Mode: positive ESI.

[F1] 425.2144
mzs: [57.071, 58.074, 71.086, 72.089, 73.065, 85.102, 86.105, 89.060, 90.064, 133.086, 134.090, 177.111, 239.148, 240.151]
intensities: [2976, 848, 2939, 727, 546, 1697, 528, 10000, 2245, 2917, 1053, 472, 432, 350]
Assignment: Small ions: 133.086 C6H13O3+, 89.060 C4H9O2+, 85.102 C6H13+, 73.065 C4H9O+, 71.086 C5H11+, 57.071 C4H9+. Commonly read as 133.086 (polyethylene glycol unit), 89.060 (polyethylene glycol unit), though other structures fit. Formula candidates: C20H34NaO8+ (score 0.16, explains 69%). Retention time: 630 s.

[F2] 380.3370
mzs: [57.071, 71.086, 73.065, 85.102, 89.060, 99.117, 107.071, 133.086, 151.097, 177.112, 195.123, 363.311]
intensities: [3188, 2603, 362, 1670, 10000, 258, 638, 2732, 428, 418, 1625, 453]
annotation: ["C4H9+", "C5H11+", null, "C6H13+", null, null, "C4H11O3+", null, "C6H15O4+", null, "C8H19O5+", "C20H43O5+ loss of NH3"]
Assignment: Likely 3,6,9,12-Tetraoxatetracosan-1-ol, CCCCCCCCCCCCOCCOCCOCCOCCO or a close isomer (C20H42O5, [M+NH4]+). Retention time: 631 s.
Candidates for C20H42O5 [M+NH4]+, with the chance of each: 3,6,9,12-Tetraoxatetracosan-1-ol, CCCCCCCCCCCCOCCOCCOCCOCCO, p=0.81 | 2-[2-[2-[2-(5-methylundecoxy)ethoxy]ethoxy]ethoxy]ethanol, CCCCCCC(C)CCCCOCCOCCOCCOCCO, p=0.05 | something else, p=0.14

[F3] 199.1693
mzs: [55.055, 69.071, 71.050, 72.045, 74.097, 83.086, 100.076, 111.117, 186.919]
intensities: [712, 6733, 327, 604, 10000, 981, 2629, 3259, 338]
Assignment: The ion is C12H23O2+. Much of the strong signal is not assigned to this ion. Retention time: 631 s.

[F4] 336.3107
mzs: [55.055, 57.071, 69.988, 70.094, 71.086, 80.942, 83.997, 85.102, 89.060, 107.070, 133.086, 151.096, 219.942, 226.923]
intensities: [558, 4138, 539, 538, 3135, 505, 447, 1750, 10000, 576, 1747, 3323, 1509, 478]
annotation: ["C4H7+", "C4H9+", null, null, "C5H11+", null, null, "C6H13+", null, "C4H11O3+", null, "C6H15O4+", null, null]
Assignment: Likely Triethylene Glycol Monododecyl Ether, CCCCCCCCCCCCOCCOCCOCCO or a close isomer (C18H38O4, [M+NH4]+). Likely class: Organooxygen compounds. Retention time: 633 s.
Candidates for C18H38O4 [M+NH4]+, with the chance of each: Triethylene Glycol Monododecyl Ether, CCCCCCCCCCCCOCCOCCOCCO, p=0.76 | 2-[2-[2-(10-methylundecoxy)ethoxy]ethoxy]ethanol, CC(C)CCCCCCCCCOCCOCCOCCO, p=0.03 | something else, p=0.21

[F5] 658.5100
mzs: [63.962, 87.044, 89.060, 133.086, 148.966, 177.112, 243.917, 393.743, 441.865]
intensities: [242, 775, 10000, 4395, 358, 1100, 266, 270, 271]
annotation: [null, "C4H7O2+", "C4H9O2+", "C6H13O3+", null, "C8H17O4+", null, null, null]
Assignment: Likely formula C33H68O11 ([M+NH4]+, ion C33H72NO11+). Likely class: Organooxygen compounds. Retention time: 633 s.
Candidates for C33H68O11 [M+NH4]+, with the chance of each: C13-Alcohol-10-ethoxylate, CCCCCCCCCCCCCOCCOCCOCCOCCOCCOCCOCCOCCOCCOCCO, p=0.23 | CCCCCCCCCCCC(C)OCCOCCOCCOCCOCCOCCOCCOCCOCCOCCO, p=0.20 | CC(C)CCCCCCCCCCOCCOCCOCCOCCOCCOCCOCCOCCOCCOCCO, p=0.05 | something else, p=0.52

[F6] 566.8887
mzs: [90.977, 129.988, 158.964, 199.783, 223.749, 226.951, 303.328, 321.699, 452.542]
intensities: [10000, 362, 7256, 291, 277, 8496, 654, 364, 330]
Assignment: Likely inorganic or metal-containing ion. Retention time: 633 s.

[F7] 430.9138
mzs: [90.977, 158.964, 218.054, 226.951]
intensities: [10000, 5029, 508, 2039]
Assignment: Reads as salt cluster ion (C6H6O12Na7+). Retention time: 635 s.

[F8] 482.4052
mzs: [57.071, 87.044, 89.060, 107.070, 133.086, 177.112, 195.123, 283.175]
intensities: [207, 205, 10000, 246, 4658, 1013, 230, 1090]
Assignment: Likely formula C25H52O7 ([M+NH4]+, ion C25H56NO7+). Likely class: Organooxygen compounds. Retention time: 637 s.
Candidates for C25H52O7 [M+NH4]+, with the chance of each: CCCCCCCCCCCCCOCCOCCOCCOCCOCCOCCO, p=0.27 | CCCCCCCCCCCC(C)OCCOCCOCCOCCOCCOCCO (in silico), p=0.08 | something else, p=0.65

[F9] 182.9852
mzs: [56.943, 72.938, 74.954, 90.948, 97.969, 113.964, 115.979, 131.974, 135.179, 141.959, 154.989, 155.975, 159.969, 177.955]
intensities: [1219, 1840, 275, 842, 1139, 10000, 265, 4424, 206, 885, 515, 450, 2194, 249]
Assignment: Likely inorganic or metal-containing ion. Retention time: 637 s.

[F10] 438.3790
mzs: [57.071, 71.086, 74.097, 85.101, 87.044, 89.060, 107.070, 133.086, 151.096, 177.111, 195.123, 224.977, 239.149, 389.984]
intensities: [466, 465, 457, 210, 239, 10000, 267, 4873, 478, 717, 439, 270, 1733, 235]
annotation: ["C4H9+", "C5H11+", null, null, null, null, null, null, null, null, "C8H19O5+", null, "C10H23O6+", null]
Assignment: Likely formula C23H48O6 ([M+NH4]+, ion C23H52NO6+). Retention time: 637 s.
Candidates for C23H48O6 [M+NH4]+, with the chance of each: 2-[2-[2-[2-(2-tridecoxyethoxy)ethoxy]ethoxy]ethoxy]ethanol, CCCCCCCCCCCCCOCCOCCOCCOCCOCCO, p=0.13 | CCCCCCCCCCCC(C)OCCOCCOCCOCCOCCO (in silico), p=0.08 | CCCCCCCC(CCCCC)OCCOCCOCCOCCOCCO, p=0.03 | something else, p=0.76

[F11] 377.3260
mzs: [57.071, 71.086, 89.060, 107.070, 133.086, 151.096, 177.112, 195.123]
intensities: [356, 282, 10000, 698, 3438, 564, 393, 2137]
annotation: [null, null, null, "C4H11O3+", null, "C6H15O4+", null, "C8H19O5+"]
Assignment: Tentatively 2-[2-[2-(2-tridecoxyethoxy)ethoxy]ethoxy]ethanol, CCCCCCCCCCCCCOCCOCCOCCOCCO or a related isomer (C21H44O5, [M+H]+). Retention time: 640 s.
Candidates for C21H44O5 [M+H]+, with the chance of each: 2-[2-[2-(2-tridecoxyethoxy)ethoxy]ethoxy]ethanol, CCCCCCCCCCCCCOCCOCCOCCOCCO, p=0.58 | something else, p=0.42

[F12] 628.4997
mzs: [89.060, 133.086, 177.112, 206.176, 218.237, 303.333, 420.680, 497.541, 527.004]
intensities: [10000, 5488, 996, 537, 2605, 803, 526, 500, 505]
annotation: ["C4H9O2+", "C6H13O3+", "C8H17O4+", "C10H24NO3+", null, null, null, null, null]
Assignment: Tentatively CCCCCCCCCCCCCCOCCOCCOCCOCCOCCOCCOCCOCCOCCO or a related isomer (C32H66O10, [M+NH4]+). Retention time: 648 s.
Candidates for C32H66O10 [M+NH4]+, with the chance of each: CCCCCCCCCCCCCCOCCOCCOCCOCCOCCOCCOCCOCCOCCO, p=0.63 | something else, p=0.37

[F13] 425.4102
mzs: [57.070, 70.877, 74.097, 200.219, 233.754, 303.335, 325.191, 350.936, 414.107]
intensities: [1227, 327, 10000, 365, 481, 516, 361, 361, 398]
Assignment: Formula candidates: C26H53N2O2+ (score 0.54, explains 49%). If right, neutral C26H52N2O2, [M+H]+. If C26H53N2O2+: fragment formulas: 74.097 C4H12N+, 57.070 C4H9+. Retention time: 648 s.

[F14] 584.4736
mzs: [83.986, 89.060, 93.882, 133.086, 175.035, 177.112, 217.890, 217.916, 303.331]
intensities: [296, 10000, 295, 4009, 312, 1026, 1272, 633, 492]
annotation: [null, "C4H9O2+", null, "C6H13O3+", null, "C8H17O4+", null, null, null]
Assignment: Tentatively CCCCCCCCCCCCCCOCCOCCOCCOCCOCCOCCOCCOCCO or a related isomer (C30H62O9, [M+NH4]+). Retention time: 649 s.
Candidates for C30H62O9 [M+NH4]+, with the chance of each: CCCCCCCCCCCCCCOCCOCCOCCOCCOCCOCCOCCOCCO, p=0.58 | something else, p=0.42

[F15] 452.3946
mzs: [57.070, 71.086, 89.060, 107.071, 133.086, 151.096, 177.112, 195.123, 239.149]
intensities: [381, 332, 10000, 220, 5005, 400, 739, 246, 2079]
annotation: [null, null, null, null, null, null, null, null, "C10H23O6+"]
Assignment: Likely CCCCCCCCCCCCCCOCCOCCOCCOCCOCCO or a close isomer (C24H50O6, [M+NH4]+). Retention time: 651 s.
Candidates for C24H50O6 [M+NH4]+, with the chance of each: CCCCCCCCCCCCCCOCCOCCOCCOCCOCCO, p=0.74 | something else, p=0.26

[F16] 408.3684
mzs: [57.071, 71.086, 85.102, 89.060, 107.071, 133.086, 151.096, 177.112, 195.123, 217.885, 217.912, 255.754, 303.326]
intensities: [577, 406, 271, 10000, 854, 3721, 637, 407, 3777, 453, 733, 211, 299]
annotation: ["C4H9+", "C5H11+", null, null, "C4H11O3+", null, null, null, "C8H19O5+", null, null, null, null]
Assignment: Tentatively 2-[2-[2-(2-tetradecoxyethoxy)ethoxy]ethoxy]ethanol, CCCCCCCCCCCCCCOCCOCCOCCOCCO or a related isomer (C22H46O5, [M+NH4]+). Retention time: 651 s.
Candidates for C22H46O5 [M+NH4]+, with the chance of each: 2-[2-[2-(2-tetradecoxyethoxy)ethoxy]ethoxy]ethanol, CCCCCCCCCCCCCCOCCOCCOCCOCCO, p=0.64 | something else, p=0.36

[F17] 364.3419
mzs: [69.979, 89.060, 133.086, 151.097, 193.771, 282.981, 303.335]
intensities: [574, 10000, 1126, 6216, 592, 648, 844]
annotation: [null, null, null, "C6H15O4+", null, null, null]
Assignment: Tentatively 2-[2-(2-tetradecoxyethoxy)ethoxy]ethanol, CCCCCCCCCCCCCCOCCOCCOCCO or a related isomer (C20H42O4, [M+NH4]+). Retention time: 652 s.
Candidates for C20H42O4 [M+NH4]+, with the chance of each: 2-[2-(2-tetradecoxyethoxy)ethoxy]ethanol, CCCCCCCCCCCCCCOCCOCCOCCO, p=0.58 | something else, p=0.42

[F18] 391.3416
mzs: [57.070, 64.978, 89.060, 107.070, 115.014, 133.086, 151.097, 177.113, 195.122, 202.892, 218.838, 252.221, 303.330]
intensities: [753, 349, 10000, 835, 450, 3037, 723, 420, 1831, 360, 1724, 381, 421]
annotation: ["C4H9+", null, null, "C4H11O3+", null, null, "C6H15O4+", null, null, null, null, null, null]
Assignment: Likely 2-[2-[2-(2-tetradecoxyethoxy)ethoxy]ethoxy]ethanol, CCCCCCCCCCCCCCOCCOCCOCCOCCO or a close isomer (C22H46O5, [M+H]+). Retention time: 653 s.
Candidates for C22H46O5 [M+H]+, with the chance of each: 2-[2-[2-(2-tetradecoxyethoxy)ethoxy]ethoxy]ethanol, CCCCCCCCCCCCCCOCCOCCOCCOCCO, p=0.71 | something else, p=0.29

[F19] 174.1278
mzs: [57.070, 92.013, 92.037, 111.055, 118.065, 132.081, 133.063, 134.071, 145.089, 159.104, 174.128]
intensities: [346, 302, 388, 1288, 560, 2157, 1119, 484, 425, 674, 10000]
annotation: ["C4H9+", null, null, null, "C8H8N+ loss of C4H8", "C9H10N+ loss of C3H6", null, null, "C10H11N+•", "C11H13N+•", "C12H16N+ (precursor)"]
Assignment: [M+H]+ of C12H15N; best candidate, uncertain: 2,2,4-Trimethyl-1,2-dihydroquinoline, CC1=CC(C)(C)Nc2ccccc21. Retention time: 653 s.
Candidates for C12H15N [M+H]+, with the chance of each: 2,2,4-Trimethyl-1,2-dihydroquinoline, CC1=CC(C)(C)Nc2ccccc21, p=0.63 | something else, p=0.37

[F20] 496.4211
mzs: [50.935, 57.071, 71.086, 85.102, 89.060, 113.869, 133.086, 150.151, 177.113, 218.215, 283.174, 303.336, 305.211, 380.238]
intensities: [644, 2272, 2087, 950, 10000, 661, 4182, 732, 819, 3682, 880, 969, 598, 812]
annotation: [null, "C4H9+", "C5H11+", "C6H13+", null, null, null, null, null, null, null, null, null, null]
Assignment: Tentatively 3,6,9,12,15,18-Hexaoxadotriacontan-1-ol, CCCCCCCCCCCCCCOCCOCCOCCOCCOCCOCCO or a related isomer (C26H54O7, [M+NH4]+). Retention time: 656 s.
Candidates for C26H54O7 [M+NH4]+, with the chance of each: 3,6,9,12,15,18-Hexaoxadotriacontan-1-ol, CCCCCCCCCCCCCCOCCOCCOCCOCCOCCOCCO, p=0.56 | something else, p=0.44

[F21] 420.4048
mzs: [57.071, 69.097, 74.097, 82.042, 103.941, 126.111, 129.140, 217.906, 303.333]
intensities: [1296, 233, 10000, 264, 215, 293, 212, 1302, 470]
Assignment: Small ions: 74.097 C4H12N+, 57.071 C4H9+. Retention time: 658 s.

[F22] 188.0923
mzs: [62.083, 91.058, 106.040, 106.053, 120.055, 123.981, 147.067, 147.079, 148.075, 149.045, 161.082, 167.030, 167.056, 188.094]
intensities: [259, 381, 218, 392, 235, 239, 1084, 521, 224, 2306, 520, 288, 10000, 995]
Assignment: Likely siloxane background ion. Retention time: 669 s.

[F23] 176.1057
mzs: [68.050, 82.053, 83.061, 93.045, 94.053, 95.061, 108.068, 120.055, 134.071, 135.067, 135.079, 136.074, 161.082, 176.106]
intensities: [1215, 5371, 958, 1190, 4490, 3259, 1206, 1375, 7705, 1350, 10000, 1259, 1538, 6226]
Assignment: Small ions: 135.067 C6H7N4+, 134.071 C7H8N3+, 68.050 C4H6N+. Retention time: 679 s.

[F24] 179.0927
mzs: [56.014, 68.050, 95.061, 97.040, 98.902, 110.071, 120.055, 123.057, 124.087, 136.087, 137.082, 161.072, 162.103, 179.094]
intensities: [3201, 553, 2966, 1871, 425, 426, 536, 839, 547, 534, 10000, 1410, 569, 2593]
annotation: ["C2H2NO+", "C4H6N+", "C5H7N2+ loss of C3H4N2O", "C4H5N2O+ loss of C4H6N2", null, "C5H8N3+ loss of C3H3NO", "C6H6N3+ loss of C2H5NO", null, "C6H10N3+ loss of C2HNO", "C7H10N3+ loss of HNCO", "C6H9N4+ loss of C2H2O", null, null, "C8H11N4O+ (precursor)"]
Assignment: Best ion formula, uncertain: C8H11N4O+. Retention time: 681 s.

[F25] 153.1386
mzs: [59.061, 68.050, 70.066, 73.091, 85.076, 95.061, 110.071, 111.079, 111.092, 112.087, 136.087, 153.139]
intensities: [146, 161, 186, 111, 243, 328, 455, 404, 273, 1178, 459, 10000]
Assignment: The ion is C9H17N2+. Retention time: 685 s.

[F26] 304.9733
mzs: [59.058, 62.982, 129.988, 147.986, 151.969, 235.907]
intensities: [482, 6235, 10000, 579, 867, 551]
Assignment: Likely inorganic or metal-containing ion. Retention time: 686 s.

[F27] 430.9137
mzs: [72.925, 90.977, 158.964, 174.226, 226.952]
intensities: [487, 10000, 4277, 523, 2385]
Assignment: Reads as salt cluster ion (C6H6O12Na7+). Retention time: 702 s.

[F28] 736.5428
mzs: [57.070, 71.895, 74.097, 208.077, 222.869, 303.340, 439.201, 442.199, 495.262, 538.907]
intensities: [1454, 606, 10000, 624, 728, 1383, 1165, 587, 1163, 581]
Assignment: Small ions: 74.097 C4H12N+, 57.070 C4H9+. Retention time: 705 s.

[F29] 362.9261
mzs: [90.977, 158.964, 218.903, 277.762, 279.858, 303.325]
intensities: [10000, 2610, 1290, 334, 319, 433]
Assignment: Likely inorganic or metal-containing ion. Retention time: 707 s.

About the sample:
Acquired on: Q Exactive HF
Sample metadata: run type: blank
Dataset: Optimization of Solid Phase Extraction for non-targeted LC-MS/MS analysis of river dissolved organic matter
